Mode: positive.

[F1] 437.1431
[(253.123 86) [C17H17O2+ (C4H8O8 lost)]  (299.129 92)  (313.112 100)  (313.144 97) [C19H21O4+ (C2H4O6 lost)]  (327.124 82) [C19H19O5+ (C2H6O5 lost)]  (331.119 86) [C18H19O6+ (C3H6O4 lost)]  (341.139 104) [C20H21O5+ (CH4O5 lost)]  (345.135 89)  (355.155 109)  (359.109 89)  (359.156 80)  (373.126 84)  (401.163 117)  (405.114 97)  (405.169 88)  (419.133 124) [C21H23O9+ (H2O lost)]  (419.182 135)  (437.143 999) [C21H25O10+ (precursor)]]
C21H25O10+; most likely C21H24O10 as [M+H]+. No structure assigned. This scan alone may not settle the call. Elutes at 5.1 min.

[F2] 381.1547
[(189.091 215) [C12H13O2+ (C7H12O6 lost)]  (201.091 230) [C13H13O2+ (C6H12O6 lost)]  (215.107 274) [C14H15O2+ (C5H10O6 lost)]  (229.122 272) [C15H17O2+ (C4H8O6 lost)]  (243.101 239) [C15H15O3+ (C4H10O5 lost)]  (257.118 376) [C16H17O3+ (C3H8O5 lost)]  (271.133 269) [C17H19O3+ (C2H6O5 lost)]  (275.128 258) [C16H19O4+ (C3H6O4 lost)]  (285.112 291) [C17H17O4+ (C2H8O4 lost)]  (289.144 236) [C17H21O4+ (C2H4O4 lost)]  (299.128 291) [C18H19O4+ (CH6O4 lost)]  (303.124 371)  (317.139 440) [C18H21O5+ (CH2O2 + H2O lost)]  (335.150 280)  (345.134 294) [C19H21O6+ (2 H2O lost)]  (349.133 238)  (363.145 501)  (381.156 999) [C19H25O8+ (precursor)]]
C19H25O8+; most likely C19H24O8 as [M+H]+. No structure assigned. Elutes at 5.1 min.

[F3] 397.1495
[(203.107 330) [C13H15O2+ (C6H10O7 lost)]  (215.107 354) [C14H15O2+ (C5H10O7 lost)]  (227.107 416) [C15H15O2+ (C4H10O7 lost)]  (231.102 340) [C14H15O3+ (C5H10O6 lost)]  (241.123 374) [C16H17O2+ (C3H8O7 lost)]  (245.118 398) [C15H17O3+ (C4H8O6 lost)]  (255.102 396) [C16H15O3+ (C3H10O6 lost)]  (273.113 540) [C16H17O4+ (C3H8O5 lost)]  (287.128 447) [C17H19O4+ (C2H6O5 lost)]  (301.107 547) [C17H17O5+ (C2H8O4 lost)]  (315.123 369) [C18H19O5+ (CH6O4 lost)]  (319.119 494)  (333.134 517) [C18H21O6+ (CH2O2 + H2O lost)]  (347.114 358) [C18H19O7+ (CH6O2 lost)]  (351.142 372)  (361.126 380)  (379.140 704)  (397.150 999) [C19H25O9+ (precursor)]]
C19H25O9+; most likely C19H24O9 as [M+H]+. No structure assigned. Elutes at 5.1 min.

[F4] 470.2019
[(269.117 298)  (297.113 324)  (311.128 391) [C19H19O4+ (C3H13NO6 lost)]  (329.139 353) [C19H21O5+ (C3H11NO5 lost)]  (339.124 311) [C20H19O5+ (C2H13NO5 lost)]  (343.118 315) [C19H19O6+ (C3H13NO4 lost)]  (343.155 334)  (357.134 452) [C20H21O6+ (C2H11NO4 lost)]  (361.128 349) [C19H21O7+ (C3H11NO3 lost)]  (371.149 452) [C21H23O6+ (CH9NO4 lost)]  (375.147 560)  (385.128 296) [C21H21O7+ (CH11NO3 lost)]  (389.162 616)  (403.141 446)  (407.179 302) [C17H29NO10+•]  (417.157 748)  (435.170 999)  (453.180 408)]
Ion formula C22H32NO10+; adduct and structure open. Elutes at 5.2 min.

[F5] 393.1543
[(89.060 127) [C4H9O2+]  (241.122 211) [C16H17O2+ (C4H8O6 lost)]  (255.102 130) [C16H15O3+ (C4H10O5 lost)]  (255.138 130) [C17H19O2+ (C3H6O6 lost)]  (269.118 183) [C17H17O3+ (C3H8O5 lost)]  (283.133 154) [C18H19O3+ (C2H6O5 lost)]  (287.129 150) [C17H19O4+ (C3H6O4 lost)]  (297.113 128) [C18H17O4+ (C2H8O4 lost)]  (301.144 160) [C18H21O4+ (C2H4O4 lost)]  (315.124 197)  (329.139 243) [C19H21O5+ (CH2O2 + H2O lost)]  (333.095 168)  (333.135 139)  (347.150 198)  (357.134 170) [C20H21O6+ (2 H2O lost)]  (361.133 154)  (375.146 347)  (393.156 999) [C20H25O8+ (precursor)]]
Best ion formula, uncertain: C20H25O8+. Elutes at 5.2 min.

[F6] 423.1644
[(215.107 162) [C14H15O2+]  (227.107 159) [C15H15O2+ (C6H12O7 lost)]  (243.101 153) [C15H15O3+ (C6H12O6 lost)]  (253.122 153) [C17H17O2+ (C4H10O7 lost)]  (257.117 160) [C16H17O3+ (C5H10O6 lost)]  (271.133 150) [C17H19O3+ (C4H8O6 lost)]  (281.117 175) [C18H17O3+ (C3H10O6 lost)]  (285.113 158) [C17H17O4+ (C4H10O5 lost)]  (299.128 185) [C18H19O4+ (C3H8O5 lost)]  (327.123 223) [C19H19O5+ (C2H8O4 lost)]  (341.139 159) [C20H21O5+ (CH6O4 lost)]  (345.135 275)  (359.151 222)  (377.164 183)  (387.142 205)  (391.146 186)  (405.155 299) [C21H25O8+ (H2O lost)]  (423.167 999) [C21H27O9+ (precursor)]]
C21H27O9+; most likely C21H26O9 as [M+H]+. No structure assigned. Elutes at 5.2 min.

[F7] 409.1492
[(215.107 125) [C14H15O2+ (C6H10O7 lost)]  (239.107 146) [C16H15O2+ (C4H10O7 lost)]  (241.122 128) [C16H17O2+ (C4H8O7 lost)]  (243.102 150) [C15H15O3+ (C5H10O6 lost)]  (257.117 147) [C16H17O3+ (C4H8O6 lost)]  (271.097 146) [C16H15O4+ (C4H10O5 lost)]  (271.133 126) [C17H19O3+ (C3H6O6 lost)]  (285.112 202) [C17H17O4+ (C3H8O5 lost)]  (299.128 177) [C18H19O4+ (C2H6O5 lost)]  (313.108 135) [C18H17O5+ (C2H8O4 lost)]  (313.144 126) [C19H21O4+ (CH4O5 lost)]  (317.140 130)  (331.119 175)  (345.133 186) [C19H21O6+ (CH2O2 + H2O lost)]  (377.123 126) [C19H21O8+ (CH4O lost)]  (391.134 240)  (391.186 137)  (409.149 999) [C20H25O9+ (precursor)]]
C20H25O9+; most likely C20H24O9 as [M+H]+. No structure assigned. Elutes at 5.2 min.

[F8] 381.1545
[(173.096 288) [C12H13O+]  (201.091 264) [C13H13O2+ (C6H12O6 lost)]  (215.107 373) [C14H15O2+ (C5H10O6 lost)]  (229.122 357) [C15H17O2+ (C4H8O6 lost)]  (257.117 445) [C16H17O3+ (C3H8O5 lost)]  (261.113 263) [C15H17O4+ (C4H8O4 lost)]  (271.133 316) [C17H19O3+ (C2H6O5 lost)]  (275.128 331) [C16H19O4+ (C3H6O4 lost)]  (285.112 386) [C17H17O4+ (C2H8O4 lost)]  (289.144 299) [C17H21O4+ (C2H4O4 lost)]  (299.128 322) [C18H19O4+ (CH6O4 lost)]  (303.124 445)  (317.139 519) [C18H21O5+ (CH2O2 + H2O lost)]  (335.150 382) [C18H23O6+ (CH2O2 lost)]  (345.134 359) [C19H21O6+ (2 H2O lost)]  (349.133 271)  (363.145 598)  (381.155 999) [C19H25O8+ (precursor)]]
C19H25O8+; most likely C19H24O8 as [M+H]+. No structure assigned. Elutes at 5.2 min.

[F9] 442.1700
[(283.133 431) [C18H19O3+ (C2H9NO7 lost)]  (301.108 469) [C17H17O5+ (C3H11NO5 lost)]  (301.144 489) [C18H21O4+ (C2H7NO6 lost)]  (329.102 481) [C18H17O6+ (C2H11NO4 lost)]  (329.139 698) [C19H21O5+ (CH7NO5 lost)]  (343.155 513)  (347.112 651) [C18H19O7+ (C2H9NO3 lost)]  (347.150 435) [C19H23O6+ (CH5NO4 lost)]  (361.127 517) [C19H21O7+ (CH7NO3 lost)]  (361.166 572)  (375.104 408)  (375.149 464)  (379.136 632)  (389.115 539)  (389.164 847)  (407.133 984) [C20H23O9+ (H2O + NH3 lost)]  (407.171 999)  (425.135 595)]
C20H28NO10+; most likely C20H24O10 as [M+NH4]+. No structure assigned. Elutes at 5.2 min.

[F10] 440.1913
[(241.123 185) [C16H17O2+ (C5H13NO7 lost)]  (253.123 193)  (271.133 237) [C17H19O3+ (C4H11NO6 lost)]  (299.128 298) [C18H19O4+ (C3H11NO5 lost)]  (313.144 195) [C19H21O4+ (C2H9NO5 lost)]  (317.138 192) [C18H21O5+ (C3H9NO4 lost)]  (327.123 303) [C19H19O5+ (C2H11NO4 lost)]  (331.118 193) [C18H19O6+ (C3H11NO3 lost)]  (341.139 277) [C20H21O5+ (CH9NO4 lost)]  (345.134 363) [C19H21O6+ (C2H9NO3 lost)]  (355.117 176) [C20H19O6+ (CH11NO3 lost)]  (359.149 418) [C20H23O6+ (CH7NO3 lost)]  (373.129 286) [C20H21O7+ (CH9NO2 lost)]  (377.163 284)  (387.142 399)  (391.141 214)  (405.156 999)  (423.168 524)]
C21H30NO9+; most likely C21H26O9 as [M+NH4]+. No structure assigned. Elutes at 5.3 min.

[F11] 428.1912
[(241.123 274)  (269.117 279) [C17H17O3+ (C3H13NO6 lost)]  (273.112 307)  (287.128 325) [C17H19O4+ (C3H11NO5 lost)]  (301.144 324) [C18H21O4+ (C2H9NO5 lost)]  (315.123 460) [C18H19O5+ (C2H11NO4 lost)]  (329.139 330) [C19H21O5+ (CH9NO4 lost)]  (333.134 495) [C18H21O6+ (C2H9NO3 lost)]  (347.113 285) [C18H19O7+ (C2H11NO2 lost)]  (347.149 536) [C19H23O6+ (CH7NO3 lost)]  (361.129 407) [C19H21O7+ (CH9NO2 lost)]  (365.119 270)  (365.163 409)  (375.144 597) [C20H23O7+ (2 H2O + NH3 lost)]  (379.142 364)  (393.116 279)  (393.156 999)  (411.169 545)]
C20H30NO9+; most likely C20H26O9 as [M+NH4]+. No structure assigned. Elutes at 5.3 min.

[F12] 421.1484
[(241.123 67)  (255.102 76) [C16H15O3+ (C5H10O6 lost)]  (297.117 73)  (297.149 71) [C19H21O3+ (C2H4O6 lost)]  (315.123 62) [C18H19O5+ (C3H6O4 lost)]  (325.112 66)  (325.142 72) [C20H21O4+ (CH4O5 lost)]  (329.139 62) [C19H21O5+ (C2H4O4 lost)]  (343.119 72) [C19H19O6+ (C2H6O3 lost)]  (357.135 73)  (357.169 70)  (361.126 74)  (375.142 87)  (389.122 72) [C20H21O8+ (CH4O lost)]  (389.175 62)  (403.141 126)  (403.188 98)  (421.148 999) [C21H25O9+ (precursor)]]
C21H25O9+; most likely C21H24O9 as [M+H]+. No structure assigned. Elutes at 5.3 min.

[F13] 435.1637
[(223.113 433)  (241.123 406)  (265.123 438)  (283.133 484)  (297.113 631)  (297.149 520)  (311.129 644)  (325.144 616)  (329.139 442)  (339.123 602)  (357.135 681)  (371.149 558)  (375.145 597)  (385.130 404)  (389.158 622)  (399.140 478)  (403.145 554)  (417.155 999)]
Reads as metal adduct ion. Elutes at 5.3 min.

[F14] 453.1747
[(211.113 481)  (227.106 441) [C15H15O2+]  (255.102 484) [C16H15O3+ (C6H14O7 lost)]  (269.118 508) [C17H17O3+ (C5H12O7 lost)]  (283.134 611) [C18H19O3+ (C4H10O7 lost)]  (297.112 529)  (301.107 434) [C17H17O5+ (C5H12O5 lost)]  (311.128 642) [C19H19O4+ (C3H10O6 lost)]  (329.139 695) [C19H21O5+ (C3H8O5 lost)]  (333.134 432) [C18H21O6+ (C4H8O4 lost)]  (357.134 796) [C20H21O6+ (C2H8O4 lost)]  (361.127 462) [C19H21O7+ (C3H8O3 lost)]  (371.149 444) [C21H23O6+ (CH6O4 lost)]  (375.149 602)  (389.162 621)  (403.145 440)  (417.153 669)  (435.173 999)]
Best ion formula, uncertain: C22H29O10+. Elutes at 5.3 min.

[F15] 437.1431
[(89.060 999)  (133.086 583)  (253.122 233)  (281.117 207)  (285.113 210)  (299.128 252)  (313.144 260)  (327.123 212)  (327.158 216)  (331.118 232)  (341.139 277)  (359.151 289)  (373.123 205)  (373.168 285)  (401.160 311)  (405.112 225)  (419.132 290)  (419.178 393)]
Mass differences fit H2O to 419.132. By mass alone: 133.086 C6H13O3+, 89.060 C4H9O2+. Commonly read as 133.086 (polyethylene glycol unit), 89.060 (polyethylene glycol unit), though other structures fit. No formula scored well. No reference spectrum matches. Elutes at 5.3 min.

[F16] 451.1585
[(109.065 72) [C7H9O+]  (227.107 73) [C15H15O2+]  (269.118 63) [C17H17O3+ (C5H10O7 lost)]  (281.118 62) [C18H17O3+ (C4H10O7 lost)]  (299.129 73)  (313.108 89) [C18H17O5+ (C4H10O5 lost)]  (313.144 76) [C19H21O4+ (C3H6O6 lost)]  (327.123 103) [C19H19O5+ (C3H8O5 lost)]  (355.116 72)  (369.131 70)  (373.127 84)  (387.139 108)  (405.153 69)  (415.185 66)  (419.131 95)  (433.151 148)  (433.195 77)  (451.159 999) [C22H27O10+ (precursor)]]
Best ion formula, uncertain: C22H27O10+. This scan alone may not settle the call. Elutes at 5.3 min.

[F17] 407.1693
[(211.112 153) [C15H15O+ (C6H12O7 lost)]  (215.107 136) [C14H15O2+ (C7H12O6 lost)]  (227.107 154) [C15H15O2+ (C6H12O6 lost)]  (255.139 152) [C17H19O2+ (C4H8O6 lost)]  (269.118 166) [C17H17O3+ (C4H10O5 lost)]  (283.133 206) [C18H19O3+ (C3H8O5 lost)]  (301.144 176) [C18H21O4+ (C3H6O4 lost)]  (311.128 197) [C19H19O4+ (C2H8O4 lost)]  (315.123 163) [C18H19O5+ (C3H8O3 lost)]  (329.139 186) [C19H21O5+ (C2H6O3 lost)]  (343.154 281) [C20H23O5+ (CH2O2 + H2O lost)]  (361.126 138)  (361.167 145)  (371.149 191) [C21H23O6+ (2 H2O lost)]  (375.152 158)  (389.115 196)  (389.163 349)  (407.171 999) [C21H27O8+ (precursor)]]
C21H27O8+; most likely C21H26O8 as [M+H]+. No structure assigned. Elutes at 5.3 min.

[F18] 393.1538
[(211.112 101) [C15H15O+ (C5H10O7 lost)]  (227.107 130) [C15H15O2+ (C5H10O6 lost)]  (241.122 121) [C16H17O2+ (C4H8O6 lost)]  (255.138 116) [C17H19O2+ (C3H6O6 lost)]  (269.117 155) [C17H17O3+ (C3H8O5 lost)]  (273.112 106) [C16H17O4+ (C4H8O4 lost)]  (283.133 122) [C18H19O3+ (C2H6O5 lost)]  (287.128 147) [C17H19O4+ (C3H6O4 lost)]  (297.112 110) [C18H17O4+ (C2H8O4 lost)]  (301.144 170) [C18H21O4+ (C2H4O4 lost)]  (311.128 104) [C19H19O4+ (CH6O4 lost)]  (315.123 157) [C18H19O5+ (C2H6O3 lost)]  (329.138 181) [C19H21O5+ (CH2O2 + H2O lost)]  (347.150 180) [C19H23O6+ (CH2O2 lost)]  (357.133 114) [C20H21O6+ (2 H2O lost)]  (361.131 109)  (375.142 239)  (393.154 999) [C20H25O8+ (precursor)]]
C20H25O8+; most likely C20H24O8 as [M+H]+. No structure assigned. Elutes at 5.4 min.

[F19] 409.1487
[(199.111 134) [C14H15O+]  (243.101 140) [C15H15O3+ (C5H10O6 lost)]  (257.117 127) [C16H17O3+ (C4H8O6 lost)]  (271.133 127) [C17H19O3+ (C3H6O6 lost)]  (285.112 181) [C17H17O4+ (C3H8O5 lost)]  (285.149 127) [C18H21O3+ (C2H4O6 lost)]  (299.128 135) [C18H19O4+ (C2H6O5 lost)]  (303.123 163) [C17H19O5+ (C3H6O4 lost)]  (313.139 136)  (317.139 136) [C18H21O5+ (C2H4O4 lost)]  (331.118 182) [C18H19O6+ (C2H6O3 lost)]  (345.133 210) [C19H21O6+ (CH2O2 + H2O lost)]  (345.171 132)  (363.144 159) [C19H23O7+ (CH2O2 lost)]  (377.126 132)  (391.134 259)  (391.186 158)  (409.148 999) [C20H25O9+ (precursor)]]
C20H25O9+; most likely C20H24O9 as [M+H]+. No structure assigned. Elutes at 5.4 min.

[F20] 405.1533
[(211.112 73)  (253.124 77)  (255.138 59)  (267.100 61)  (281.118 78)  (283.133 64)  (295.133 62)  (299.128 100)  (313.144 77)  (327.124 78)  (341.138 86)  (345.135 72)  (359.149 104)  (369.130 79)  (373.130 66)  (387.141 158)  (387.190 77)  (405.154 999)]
Reads as calcium adduct ion (CaC15H29N2O8+). Elutes at 5.4 min.

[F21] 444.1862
[(243.102 363) [C15H15O3+]  (289.107 387)  (303.123 486) [C17H19O5+ (C3H11NO5 lost)]  (317.138 373) [C18H21O5+ (C2H9NO5 lost)]  (331.117 558) [C18H19O6+ (C2H11NO4 lost)]  (331.155 372) [C19H23O5+ (CH7NO5 lost)]  (345.133 420) [C19H21O6+ (CH9NO4 lost)]  (349.128 586) [C18H21O7+ (C2H9NO3 lost)]  (359.112 364) [C19H19O7+ (CH11NO3 lost)]  (363.144 595) [C19H23O7+ (CH7NO3 lost)]  (367.140 323) [C18H23O8+ (C2H7NO2 lost)]  (377.120 514)  (381.156 485)  (391.134 579)  (395.132 385)  (403.133 328)  (409.146 999)  (427.159 376) [C20H27O10+ (NH3 lost)]]
C20H30NO10+; most likely C20H26O10 as [M+NH4]+. No structure assigned. Elutes at 5.4 min.

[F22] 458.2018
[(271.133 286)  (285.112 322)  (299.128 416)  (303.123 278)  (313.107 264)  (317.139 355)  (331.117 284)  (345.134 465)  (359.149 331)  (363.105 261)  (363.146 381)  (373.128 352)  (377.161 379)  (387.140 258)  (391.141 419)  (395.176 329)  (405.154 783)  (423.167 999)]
C21H32NO10+; most likely C21H28O10 as [M+NH4]+. No structure assigned. Elutes at 5.4 min.

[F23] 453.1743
[(227.106 715) [C15H15O2+]  (231.101 537) [C14H15O3+]  (241.122 628) [C16H17O2+]  (255.102 510) [C16H15O3+ (C6H14O7 lost)]  (269.117 795) [C17H17O3+ (C5H12O7 lost)]  (283.133 919) [C18H19O3+ (C4H10O7 lost)]  (297.112 607)  (311.127 711) [C19H19O4+ (C3H10O6 lost)]  (315.123 569) [C18H19O5+ (C4H10O5 lost)]  (325.144 757) [C20H21O4+ (C2H8O6 lost)]  (329.138 848) [C19H21O5+ (C3H8O5 lost)]  (343.118 543) [C19H19O6+ (C3H10O4 lost)]  (357.134 999) [C20H21O6+ (C2H8O4 lost)]  (375.146 802)  (389.164 710)  (403.139 593) [C21H23O8+ (CH6O2 lost)]  (417.154 849) [C22H25O8+ (2 H2O lost)]  (435.171 877)]
C22H29O10+; most likely C22H28O10 as [M+H]+. No structure assigned. This scan alone may not settle the call. Elutes at 5.4 min.

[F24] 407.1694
[(227.107 169) [C15H15O2+ (C6H12O6 lost)]  (241.122 184) [C16H17O2+ (C5H10O6 lost)]  (255.101 168) [C16H15O3+ (C5H12O5 lost)]  (255.138 163) [C17H19O2+ (C4H8O6 lost)]  (269.117 191) [C17H17O3+ (C4H10O5 lost)]  (283.133 195) [C18H19O3+ (C3H8O5 lost)]  (301.144 219) [C18H21O4+ (C3H6O4 lost)]  (311.128 224) [C19H19O4+ (C2H8O4 lost)]  (315.124 150)  (325.144 172) [C20H21O4+ (CH6O4 lost)]  (329.139 198) [C19H21O5+ (C2H6O3 lost)]  (343.155 239)  (357.134 164) [C20H21O6+ (CH6O2 lost)]  (361.165 172) [C20H25O6+ (CH2O2 lost)]  (371.148 179) [C21H23O6+ (2 H2O lost)]  (389.114 221)  (389.163 301)  (407.171 999) [C21H27O8+ (precursor)]]
C21H27O8+; most likely C21H26O8 as [M+H]+. No structure assigned. Elutes at 5.4 min.

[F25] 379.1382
[(157.101 137) [C12H13+]  (213.091 137) [C14H13O2+ (C5H10O6 lost)]  (227.106 205) [C15H15O2+ (C4H8O6 lost)]  (241.122 125) [C16H17O2+ (C3H6O6 lost)]  (255.102 141) [C16H15O3+ (C3H8O5 lost)]  (273.112 155) [C16H17O4+ (C3H6O4 lost)]  (283.133 133) [C18H19O3+ (CH4O5 lost)]  (287.129 173) [C17H19O4+ (C2H4O4 lost)]  (297.149 138)  (301.107 146) [C17H17O5+ (C2H6O3 lost)]  (301.144 168) [C18H21O4+ (CH2O4 lost)]  (315.123 179) [C18H19O5+ (CH2O2 + H2O lost)]  (315.159 255)  (333.131 147)  (343.155 168)  (361.128 195) [C19H21O7+ (H2O lost)]  (361.166 273)  (379.137 999) [C19H23O8+ (precursor)]]
Best ion formula, uncertain: C19H23O8+. Elutes at 5.5 min.

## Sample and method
Source given for the study: environmental samples
Acquired on: Q Exactive
This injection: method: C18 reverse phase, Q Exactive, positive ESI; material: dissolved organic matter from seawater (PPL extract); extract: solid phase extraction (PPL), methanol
Title: Lab ETNP 2017 and 2018
